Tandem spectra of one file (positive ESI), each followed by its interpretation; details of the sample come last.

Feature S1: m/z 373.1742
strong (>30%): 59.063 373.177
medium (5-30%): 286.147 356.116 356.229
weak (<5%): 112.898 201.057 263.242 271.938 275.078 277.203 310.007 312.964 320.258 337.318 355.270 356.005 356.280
Best ion formula, uncertain: C20H25N2O5+. Another ion of the same compound would help confirm this. Some main peaks are unassigned, so the spectrum may be mixed. Eluted at 0.8 min.

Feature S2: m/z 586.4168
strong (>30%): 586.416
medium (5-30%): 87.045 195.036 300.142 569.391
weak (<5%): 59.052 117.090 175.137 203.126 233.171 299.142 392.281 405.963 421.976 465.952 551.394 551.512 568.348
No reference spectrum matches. No formula scored well. Neutral losses: NH3 to 569.391. Small ions: 87.045 C4H7O2+. Eluted at 0.8 min.

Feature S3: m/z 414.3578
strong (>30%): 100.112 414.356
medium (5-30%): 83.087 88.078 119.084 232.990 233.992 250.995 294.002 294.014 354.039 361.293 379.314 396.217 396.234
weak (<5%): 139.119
Best ion formula, uncertain: C24H48NO4+. Estimated probability 0.86. Eluted at 0.9 min.
Annotated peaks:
- 414.356 = precursor
- 100.112 = C6H14N+

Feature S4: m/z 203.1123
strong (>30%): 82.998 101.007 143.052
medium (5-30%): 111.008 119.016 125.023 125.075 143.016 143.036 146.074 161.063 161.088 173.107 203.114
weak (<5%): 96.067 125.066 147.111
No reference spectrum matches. No formula scored well. Eluted at 1.1 min.

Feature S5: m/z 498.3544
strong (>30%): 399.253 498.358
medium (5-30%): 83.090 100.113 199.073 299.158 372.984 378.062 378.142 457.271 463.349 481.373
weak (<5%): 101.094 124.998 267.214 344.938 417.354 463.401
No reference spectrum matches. Ranked ion formulas (unconfirmed): C26H48N3O6+ 0.11. Small ions: 100.113 C6H14N+. Eluted at 1.3 min.

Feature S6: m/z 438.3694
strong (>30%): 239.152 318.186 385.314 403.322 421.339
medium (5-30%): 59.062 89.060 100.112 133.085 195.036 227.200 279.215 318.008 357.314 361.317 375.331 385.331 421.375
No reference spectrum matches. No formula scored well. Small ions: 100.112 C6H14N+, 89.060 C4H9O2+. Eluted at 1.5 min.

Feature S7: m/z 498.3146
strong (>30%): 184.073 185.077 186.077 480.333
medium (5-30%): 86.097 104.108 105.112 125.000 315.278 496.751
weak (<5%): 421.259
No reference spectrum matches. No formula scored well. Small ions: 104.108 C5H14NO+, 86.097 C5H12N+. Eluted at 1.6 min.

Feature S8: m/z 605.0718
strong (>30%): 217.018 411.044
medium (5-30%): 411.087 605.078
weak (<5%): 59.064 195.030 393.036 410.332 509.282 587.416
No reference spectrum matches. Ranked ion formulas (unconfirmed): C24H22NaO17+ 0.12. Eluted at 2.1 min.

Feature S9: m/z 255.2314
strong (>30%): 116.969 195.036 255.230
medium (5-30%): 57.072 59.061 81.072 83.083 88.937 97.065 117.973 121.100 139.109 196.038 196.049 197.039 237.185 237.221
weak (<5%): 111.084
Best ion formula, uncertain: C16H31O2+. The call may need more than this one scan. Some main peaks are unassigned, so the spectrum may be mixed. Eluted at 2.2 min.

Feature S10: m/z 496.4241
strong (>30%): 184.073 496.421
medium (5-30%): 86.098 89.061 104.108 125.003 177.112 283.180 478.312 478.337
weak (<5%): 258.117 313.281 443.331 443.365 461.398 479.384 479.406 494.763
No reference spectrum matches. No formula scored well. Small ions: 104.108 C5H14NO+, 89.061 C4H9O2+. Eluted at 2.2 min.

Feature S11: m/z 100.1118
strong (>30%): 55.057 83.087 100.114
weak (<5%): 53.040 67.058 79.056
Best ion formula, uncertain: C6H14N+. The call may need more than this one scan. Eluted at 2.4 min.

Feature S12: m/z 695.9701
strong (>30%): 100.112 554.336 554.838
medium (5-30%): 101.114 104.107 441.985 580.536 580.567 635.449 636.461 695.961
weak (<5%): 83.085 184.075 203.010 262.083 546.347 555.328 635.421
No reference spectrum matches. No formula scored well. Small ions: 104.107 C5H14NO+, 100.112 C6H14N+. Eluted at 2.6 min.

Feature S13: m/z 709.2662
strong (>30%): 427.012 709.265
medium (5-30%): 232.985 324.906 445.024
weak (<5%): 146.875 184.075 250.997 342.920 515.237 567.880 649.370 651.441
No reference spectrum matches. Ranked ion formulas (unconfirmed): C27H50O19P+ 0.39. Eluted at 2.6 min.

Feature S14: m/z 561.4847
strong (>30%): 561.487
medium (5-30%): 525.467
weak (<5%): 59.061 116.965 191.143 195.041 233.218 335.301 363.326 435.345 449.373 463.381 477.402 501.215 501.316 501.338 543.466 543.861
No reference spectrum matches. No formula scored well. Neutral losses: 2 H2O to 525.467. Small ions: 59.061 C2H7N2+. Eluted at 3.1 min.

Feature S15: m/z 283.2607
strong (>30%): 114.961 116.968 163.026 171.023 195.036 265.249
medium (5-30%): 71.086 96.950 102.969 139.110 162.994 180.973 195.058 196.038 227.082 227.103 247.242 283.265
The ion is C18H35O2+. May be an in-source fragment. Some main peaks are unassigned, so the spectrum may be mixed. Eluted at 3.2 min.

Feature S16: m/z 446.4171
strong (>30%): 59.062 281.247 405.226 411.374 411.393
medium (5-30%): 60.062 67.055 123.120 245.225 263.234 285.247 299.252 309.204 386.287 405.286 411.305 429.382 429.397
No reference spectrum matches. No formula scored well. Small ions: 67.055 C5H7+. Eluted at 3.3 min.

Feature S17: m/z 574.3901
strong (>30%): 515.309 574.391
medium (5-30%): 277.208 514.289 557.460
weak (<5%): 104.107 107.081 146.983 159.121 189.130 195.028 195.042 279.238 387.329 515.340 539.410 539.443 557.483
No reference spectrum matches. No formula scored well. Small ions: 107.081 C3H11N2O2+, 104.107 C5H14NO+. Eluted at 3.4 min.

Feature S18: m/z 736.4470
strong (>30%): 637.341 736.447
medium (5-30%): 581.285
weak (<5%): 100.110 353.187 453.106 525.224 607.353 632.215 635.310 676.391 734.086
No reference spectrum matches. Ranked ion formulas (unconfirmed): C36H66NO14+ 0.30. Eluted at 3.5 min.

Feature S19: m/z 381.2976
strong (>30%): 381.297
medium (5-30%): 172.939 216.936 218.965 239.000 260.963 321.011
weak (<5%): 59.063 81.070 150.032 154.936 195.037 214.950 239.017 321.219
The ion is C21H42NaO4+. Another ion of the same compound would help confirm this. Eluted at 3.8 min.

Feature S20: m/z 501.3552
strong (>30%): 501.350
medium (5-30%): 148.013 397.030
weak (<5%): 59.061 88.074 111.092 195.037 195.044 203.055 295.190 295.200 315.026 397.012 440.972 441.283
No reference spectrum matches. No formula scored well. Small ions: 111.092 C6H11N2+, 59.061 C2H7N2+. Eluted at 4.3 min.

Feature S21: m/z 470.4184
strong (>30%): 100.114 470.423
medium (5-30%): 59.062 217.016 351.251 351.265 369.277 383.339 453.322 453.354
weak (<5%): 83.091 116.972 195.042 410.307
Best ion formula, uncertain: C28H56NO4+. Eluted at 4.3 min.

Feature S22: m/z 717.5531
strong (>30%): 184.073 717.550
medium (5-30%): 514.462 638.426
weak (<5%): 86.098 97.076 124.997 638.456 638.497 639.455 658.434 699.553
Best ion formula, uncertain: C39H78N2O7P+. Estimated probability 0.66. Eluted at 5.2 min.
Annotated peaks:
- 717.550 = precursor
- 184.073 = C5H15NO4P+

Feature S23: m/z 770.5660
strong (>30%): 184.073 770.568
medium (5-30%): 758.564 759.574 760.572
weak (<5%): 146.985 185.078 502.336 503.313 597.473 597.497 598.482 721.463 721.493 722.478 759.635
Best ion formula, uncertain: C43H81NO8P+. The call may need more than this one scan. Eluted at 6.3 min.

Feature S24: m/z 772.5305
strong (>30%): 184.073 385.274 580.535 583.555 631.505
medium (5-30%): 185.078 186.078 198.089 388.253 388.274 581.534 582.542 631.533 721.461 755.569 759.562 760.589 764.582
Best ion formula, uncertain: C45H75NO7P+. Eluted at 6.3 min.

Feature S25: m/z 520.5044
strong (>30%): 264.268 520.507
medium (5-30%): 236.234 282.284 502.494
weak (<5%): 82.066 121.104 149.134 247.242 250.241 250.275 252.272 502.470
Best ion formula, uncertain: C34H66NO2+. Another ion of the same compound would help confirm this. Estimated probability 0.76. Eluted at 6.9 min.
Annotated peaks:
- 520.507 = precursor
- 264.268 = C18H34N+

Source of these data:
Species: Homo sapiens
Study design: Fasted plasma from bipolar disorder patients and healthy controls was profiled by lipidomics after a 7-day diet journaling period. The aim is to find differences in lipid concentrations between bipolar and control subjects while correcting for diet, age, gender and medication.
Clinical group: bipolar disorder (type I)
Method: positive mode QTOF
Material: fasted plasma
Study: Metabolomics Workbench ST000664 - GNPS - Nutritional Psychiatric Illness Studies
